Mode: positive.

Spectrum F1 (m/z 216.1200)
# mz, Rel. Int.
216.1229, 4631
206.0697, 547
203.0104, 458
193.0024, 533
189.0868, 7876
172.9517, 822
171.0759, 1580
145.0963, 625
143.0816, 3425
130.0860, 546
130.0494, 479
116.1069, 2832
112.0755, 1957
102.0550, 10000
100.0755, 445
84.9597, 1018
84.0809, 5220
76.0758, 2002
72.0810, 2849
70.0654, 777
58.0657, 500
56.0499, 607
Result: C10H18NO4+; most likely C10H17NO4 as [M+H]+. No structure assigned. Eluted at 0.5 min.
Fragment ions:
56.0499 C3H6N+
58.0657 C3H8N+
70.0654 C4H8N+
72.0810 C4H10N+
76.0758 C3H10NO+
84.0809 C5H10N+
100.0755 C5H10NO+
102.0550 C4H8NO2+
112.0755 C6H10NO+
116.1069 C6H14NO+
130.0494 C5H8NO3+
130.0860 C6H12NO2+
216.1229 precursor

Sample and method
Organism or sample type: Mus musculus
Mass spectrometer: Q Exactive
Latitude and longitude as deposited: 40.10 N, 107.25 W
Treatment: vehicle (borate-buffered saline)
Strain: C57BL/6N
Material: blood plasma
Setting: normal light:dark cycle
Social defeat: yes
Time: day 64
Method: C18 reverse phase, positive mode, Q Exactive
Title: ONR Primary - plasma
Tags: GNPS, sleep, metabolomics
MassIVE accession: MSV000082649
